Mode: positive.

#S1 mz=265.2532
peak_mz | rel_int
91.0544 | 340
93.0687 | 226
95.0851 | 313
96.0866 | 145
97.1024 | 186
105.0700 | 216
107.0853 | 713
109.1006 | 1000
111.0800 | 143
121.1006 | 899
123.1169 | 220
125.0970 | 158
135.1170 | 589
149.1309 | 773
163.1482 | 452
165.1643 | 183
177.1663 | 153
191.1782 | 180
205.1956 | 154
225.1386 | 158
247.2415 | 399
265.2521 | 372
Ion formula probably C18H33O+. Estimated probability 0.80. Elutes at 10.3 min.
Peak assignments: 265.2521 precursor; 247.2415 C18H31+ (H2O lost); 205.1956 C15H25+ (C3H8O lost); 191.1782 C14H23+ (C4H10O lost); 165.1643 C12H21+; 163.1482 C12H19+; 135.1170 C10H15+; 123.1169 C9H15+; 121.1006 C9H13+; 111.0800 C7H11O+; 109.1006 C8H13+; 107.0853 C8H11+; 105.0700 C8H9+; 95.0851 C7H11+; 93.0687 C7H9+; 91.0544 C7H7+

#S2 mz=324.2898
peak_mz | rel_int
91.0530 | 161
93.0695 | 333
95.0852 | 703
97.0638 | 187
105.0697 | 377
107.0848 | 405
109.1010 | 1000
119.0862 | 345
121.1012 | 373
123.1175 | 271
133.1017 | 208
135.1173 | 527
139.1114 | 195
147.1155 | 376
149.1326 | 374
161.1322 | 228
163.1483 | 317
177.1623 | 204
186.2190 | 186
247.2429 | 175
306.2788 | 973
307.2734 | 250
A weak lead: NAE 18:2, C20H37NO2, [M+H]+. Estimated probability 0.52. Elutes at 10.3 min.
Peak assignments: 306.2788 C20H36NO+ (H2O lost); 247.2429 C18H31+ (C2H7NO2 lost); 177.1623 C13H21+; 163.1483 C12H19+; 161.1322 C12H17+; 149.1326 C11H17+; 139.1114 C9H15O+; 135.1173 C10H15+; 133.1017 C10H13+; 123.1175 C9H15+; 121.1012 C9H13+; 119.0862 C9H11+; 109.1010 C8H13+; 107.0848 C8H11+; 105.0697 C8H9+; 97.0638 C6H9O+; 95.0852 C7H11+; 93.0695 C7H9+

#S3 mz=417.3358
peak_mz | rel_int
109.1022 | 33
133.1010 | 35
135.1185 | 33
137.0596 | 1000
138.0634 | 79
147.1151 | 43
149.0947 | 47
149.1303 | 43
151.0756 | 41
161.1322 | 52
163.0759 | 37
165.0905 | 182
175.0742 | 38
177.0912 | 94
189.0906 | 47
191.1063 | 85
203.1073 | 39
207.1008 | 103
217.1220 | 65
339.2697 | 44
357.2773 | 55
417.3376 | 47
Ion C27H45O3+, likely [M+H]+ of C27H44O3; structure open. Estimated probability 0.73. Elutes at 10.3 min.
Candidates for C27H44O3 [M+H]+, with the chance of each: CCCCCCCCCCCCCCCC=CC(=O)CCc1ccc(O)c(OC)c1 (in silico) 10%; none of these 90%
Peak assignments: 417.3376 precursor; 357.2773 C24H37O2+ (C3H8O lost); 339.2697 C24H35O+ (C3H10O2 lost); 217.1220 C14H17O2+; 207.1008 C12H15O3+; 191.1063 C12H15O2+; 189.0906 C12H13O2+; 177.0912 C11H13O2+; 165.0905 C10H13O2+; 161.1322 C12H17+; 151.0756 C9H11O2+; 137.0596 C8H9O2+

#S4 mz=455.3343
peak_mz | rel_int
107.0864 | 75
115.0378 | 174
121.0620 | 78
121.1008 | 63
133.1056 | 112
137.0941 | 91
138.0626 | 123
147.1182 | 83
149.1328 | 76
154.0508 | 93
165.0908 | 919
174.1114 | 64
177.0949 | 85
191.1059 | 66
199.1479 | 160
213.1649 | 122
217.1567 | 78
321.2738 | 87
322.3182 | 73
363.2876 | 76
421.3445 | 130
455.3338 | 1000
Precursor loses H2S to 421.3445. Fragments with one fitting formula: 149.1328 C11H17+, 121.1008 C9H13+. No formula scored well. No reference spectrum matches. Elutes at 10.3 min.

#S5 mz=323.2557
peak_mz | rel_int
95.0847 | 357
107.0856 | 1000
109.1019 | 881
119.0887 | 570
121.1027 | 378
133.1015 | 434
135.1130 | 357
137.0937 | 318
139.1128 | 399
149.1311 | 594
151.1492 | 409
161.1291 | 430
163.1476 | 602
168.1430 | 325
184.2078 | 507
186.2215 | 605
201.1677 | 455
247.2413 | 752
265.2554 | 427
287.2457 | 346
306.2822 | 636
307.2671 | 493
Ion formula probably C20H35O3+. This scan alone may not settle the call. Much of the strong signal is not assigned to this ion. Elutes at 10.4 min.

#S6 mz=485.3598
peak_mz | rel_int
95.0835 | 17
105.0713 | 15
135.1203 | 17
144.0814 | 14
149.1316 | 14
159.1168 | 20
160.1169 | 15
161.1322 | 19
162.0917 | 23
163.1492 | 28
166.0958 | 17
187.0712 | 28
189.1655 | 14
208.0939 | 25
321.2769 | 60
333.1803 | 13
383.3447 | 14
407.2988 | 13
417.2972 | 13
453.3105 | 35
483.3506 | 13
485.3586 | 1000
Ion formula probably C31H49O4+. This scan alone may not settle the call. Elutes at 10.5 min.

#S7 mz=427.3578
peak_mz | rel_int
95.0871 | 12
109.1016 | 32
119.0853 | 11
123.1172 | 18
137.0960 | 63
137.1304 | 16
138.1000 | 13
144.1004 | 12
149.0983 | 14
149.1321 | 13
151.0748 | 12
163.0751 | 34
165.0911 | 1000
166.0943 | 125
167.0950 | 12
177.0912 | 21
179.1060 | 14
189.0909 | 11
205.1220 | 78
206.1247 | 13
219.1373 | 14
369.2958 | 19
Ion C29H47O2+, likely [M+H]+ of C29H46O2; structure open. Likely class: Prenol lipids. Estimated probability 0.75. Elutes at 10.5 min.
Candidates for C29H46O2 [M+H]+, with the chance of each: CC(C)=CCCC(C)=CCCC(C)CCCC1(C)CCc2c(C)c(O)c(C)c(C)c2O1 30%; CC(C)=CCCC(C)=CCCC(C)=CCCC(C)CCc1c(C)c(O)c(C)c(C)c1O 8%; none of these 62%
Peak assignments: 205.1220 C13H17O2+; 165.0911 C10H13O2+; 137.0960 C9H13O+

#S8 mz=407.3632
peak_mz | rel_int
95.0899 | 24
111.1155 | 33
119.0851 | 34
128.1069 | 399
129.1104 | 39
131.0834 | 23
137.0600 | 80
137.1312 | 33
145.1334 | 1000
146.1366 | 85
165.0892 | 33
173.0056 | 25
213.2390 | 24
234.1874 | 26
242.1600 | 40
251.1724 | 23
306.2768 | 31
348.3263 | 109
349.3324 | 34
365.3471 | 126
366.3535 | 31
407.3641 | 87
Ion C25H47N2O2+, likely [M+H]+ of C25H46N2O2; structure open. Estimated probability 0.87. Elutes at 10.5 min.
Peak assignments: 407.3641 precursor; 348.3263 C23H42NO+ (C2H5NO lost); 145.1334 C7H17N2O+; 137.0600 C8H9O2+; 128.1069 C7H14NO+

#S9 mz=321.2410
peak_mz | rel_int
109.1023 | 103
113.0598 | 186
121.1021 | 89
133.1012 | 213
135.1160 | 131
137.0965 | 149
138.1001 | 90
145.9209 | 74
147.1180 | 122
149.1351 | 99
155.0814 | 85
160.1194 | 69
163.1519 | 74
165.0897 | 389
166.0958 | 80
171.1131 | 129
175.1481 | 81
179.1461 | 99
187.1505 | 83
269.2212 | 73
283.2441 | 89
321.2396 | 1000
Ion formula probably C18H34NaO3+. This ion alone may not settle the call. Elutes at 10.6 min.

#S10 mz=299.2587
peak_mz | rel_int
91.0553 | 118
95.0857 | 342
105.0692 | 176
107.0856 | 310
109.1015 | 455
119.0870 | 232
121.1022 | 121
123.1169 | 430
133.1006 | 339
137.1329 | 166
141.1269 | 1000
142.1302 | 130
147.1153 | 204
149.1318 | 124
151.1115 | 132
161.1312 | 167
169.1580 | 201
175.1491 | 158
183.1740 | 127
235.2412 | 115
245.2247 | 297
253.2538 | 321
Ion formula probably C18H35O3+. Likely class: Fatty Acyls. Estimated probability 0.90. Elutes at 10.6 min.
Peak assignments: 245.2247 C18H29+ (3 H2O lost); 235.2412 C17H31+ (CH2O2 + H2O lost); 183.1740 C12H23O+; 169.1580 C11H21O+; 161.1312 C12H17+; 151.1115 C10H15O+; 149.1318 C11H17+; 141.1269 C9H17O+; 137.1329 C10H17+; 133.1006 C10H13+; 123.1169 C9H15+; 109.1015 C8H13+; 107.0856 C8H11+; 105.0692 C8H9+; 95.0857 C7H11+

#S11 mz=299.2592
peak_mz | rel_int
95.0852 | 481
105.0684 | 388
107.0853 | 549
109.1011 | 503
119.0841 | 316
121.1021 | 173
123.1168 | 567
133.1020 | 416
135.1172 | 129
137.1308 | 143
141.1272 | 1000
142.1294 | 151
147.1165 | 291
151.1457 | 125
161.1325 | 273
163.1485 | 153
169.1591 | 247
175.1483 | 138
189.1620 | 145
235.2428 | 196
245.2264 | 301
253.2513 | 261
Tentatively 10-Oxooctadecanoic acid, CCCCCCCCC(=O)CCCCCCCCC(=O)O (C18H34O3, [M+H]+). Likely class: Fatty Acyls. Estimated probability 0.63. Elutes at 10.6 min.
Candidates for C18H34O3 [M+H]+, with the chance of each: 10-Oxooctadecanoic acid, CCCCCCCCC(=O)CCCCCCCCC(=O)O 63%; FA 18:1+1O, CCCCCCCCC1OC1CCCCCCCC(=O)O 4%; none of these 33%
Peak assignments: 253.2513 C17H33O+ (CH2O2 lost); 245.2264 C18H29+ (3 H2O lost); 235.2428 C17H31+ (CH2O2 + H2O lost); 169.1591 C11H21O+; 163.1485 C12H19+; 161.1325 C12H17+; 147.1165 C11H15+; 141.1272 C9H17O+; 135.1172 C10H15+; 123.1168 C9H15+; 109.1011 C8H13+; 107.0853 C8H11+; 95.0852 C7H11+

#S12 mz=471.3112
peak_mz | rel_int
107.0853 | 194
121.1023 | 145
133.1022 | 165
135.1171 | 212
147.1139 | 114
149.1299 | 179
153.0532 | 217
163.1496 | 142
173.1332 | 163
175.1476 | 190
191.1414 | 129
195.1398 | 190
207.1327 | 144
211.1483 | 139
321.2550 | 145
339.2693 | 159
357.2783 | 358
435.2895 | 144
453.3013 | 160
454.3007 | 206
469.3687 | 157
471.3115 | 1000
Ion formula probably C29H43O5+. Elutes at 10.7 min.

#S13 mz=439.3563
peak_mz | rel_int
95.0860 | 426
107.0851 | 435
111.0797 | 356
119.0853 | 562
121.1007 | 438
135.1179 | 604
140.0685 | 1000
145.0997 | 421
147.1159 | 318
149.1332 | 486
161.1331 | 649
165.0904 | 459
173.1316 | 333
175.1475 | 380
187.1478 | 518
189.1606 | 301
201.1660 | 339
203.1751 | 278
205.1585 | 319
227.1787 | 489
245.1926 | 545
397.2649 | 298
Composition C30H47O2+; not identified further. Estimated probability 0.99. Elutes at 10.7 min.
Peak assignments: 227.1787 C17H23+; 205.1585 C14H21O+; 187.1478 C14H19+; 175.1475 C13H19+; 173.1316 C13H17+; 165.0904 C10H13O2+; 161.1331 C12H17+; 149.1332 C11H17+; 147.1159 C11H15+; 121.1007 C9H13+; 119.0853 C9H11+; 111.0797 C7H11O+; 107.0851 C8H11+; 95.0860 C7H11+

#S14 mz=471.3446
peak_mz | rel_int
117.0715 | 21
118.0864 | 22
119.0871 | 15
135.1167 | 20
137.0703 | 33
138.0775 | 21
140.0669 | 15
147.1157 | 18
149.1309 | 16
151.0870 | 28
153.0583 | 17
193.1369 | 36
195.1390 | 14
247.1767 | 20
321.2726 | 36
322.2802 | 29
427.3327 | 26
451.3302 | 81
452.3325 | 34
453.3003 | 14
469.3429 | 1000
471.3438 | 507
Ion formula probably C30H47O4+. This scan alone may not settle the call. Much of the strong signal is not assigned to this ion. Elutes at 10.8 min.

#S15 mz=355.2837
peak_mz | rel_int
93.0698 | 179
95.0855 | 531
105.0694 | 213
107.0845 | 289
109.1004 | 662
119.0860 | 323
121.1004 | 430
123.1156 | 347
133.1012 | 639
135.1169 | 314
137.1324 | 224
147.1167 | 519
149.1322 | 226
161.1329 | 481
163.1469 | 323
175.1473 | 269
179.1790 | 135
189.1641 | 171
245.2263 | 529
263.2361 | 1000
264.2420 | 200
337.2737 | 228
Ion C21H39O4+, likely [M+H]+ of C21H38O4; structure open. Estimated probability 0.91. Elutes at 10.8 min.
Peak assignments: 337.2737 C21H37O3+ (H2O lost); 263.2361 C18H31O+ (C3H8O3 lost); 245.2263 C18H29+; 189.1641 C14H21+; 179.1790 C13H23+; 175.1473 C13H19+; 163.1469 C12H19+; 161.1329 C12H17+; 149.1322 C11H17+; 147.1167 C11H15+; 137.1324 C10H17+; 135.1169 C10H15+; 133.1012 C10H13+; 123.1156 C9H15+; 121.1004 C9H13+; 119.0860 C9H11+; 109.1004 C8H13+; 107.0845 C8H11+; 105.0694 C8H9+; 95.0855 C7H11+; 93.0698 C7H9+

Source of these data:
Organisms in the study include: Homo sapiens, Rattus norvegicus
Acquired on: maXis
Preparation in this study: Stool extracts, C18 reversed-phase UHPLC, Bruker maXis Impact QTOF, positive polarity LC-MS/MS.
Material: stool
Method: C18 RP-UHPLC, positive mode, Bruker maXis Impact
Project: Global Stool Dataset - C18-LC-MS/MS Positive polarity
Keywords: Stool
